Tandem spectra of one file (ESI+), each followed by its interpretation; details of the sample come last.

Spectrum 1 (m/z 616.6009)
[262.252]=100 C18H32N+ | [82.065]=17 C5H8N+ | [280.263]=12 C18H34NO+ | [250.252]=9 C17H32N+ | [79.054]=7 C6H7+ | [616.601]=6 C41H78NO2+ (precursor) | [81.070]=5 C6H9+ | [95.085]=4 C7H11+ | [303.760]=4 | [208.943]=4
ID: A weak lead: Cer 41:2;O2, C41H79NO3, [M+H-H2O]+. Observed at 656 s. Energy setting: 40.

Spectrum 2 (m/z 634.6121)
[262.252]=100 C18H32N+ | [184.073]=15 | [303.756]=11 | [280.262]=9 C18H34NO+ | [82.065]=8 C5H8N+ | [616.599]=8 | [104.107]=6 C5H14NO+ | [69.070]=6 C5H9+ | [250.252]=5 C17H32N+
ID: A weak lead: Cer 41:2;O2, C41H79NO3, [M+H]+. Observed at 656 s. Energy setting: 40.

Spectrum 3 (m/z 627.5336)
[341.304]=100 C21H41O3+ | [627.531]=81 C41H71O4+ (precursor) | [303.743]=59 | [67.054]=55 C5H7+ | [303.763]=47 | [57.070]=46 C4H9+ | [81.070]=41 C6H9+ | [95.085]=38 C7H11+ | [93.070]=31 C7H9+ | [609.437]=31
ID: Ion formula probably C41H71O4+. Observed at 655 s. Energy setting: 40.

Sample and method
Organism or sample type: Homo sapiens
Instrument: Thermo Q Exactive HF-X Orbitrap
Treatment: beta-glucan
Material: monocytes (cultured cells)
Method: reversed phase C18, positive mode
Sample metadata: sample source: Cultured cells; chromatography: Reversed phase; ACQUITY UPLC BEH C18 (100 x 2.1mm,1.7um)
Project: Lactate activates trained immunity by fueling the tricarboxylic acid cycle and regulating histone lactylation
Accession: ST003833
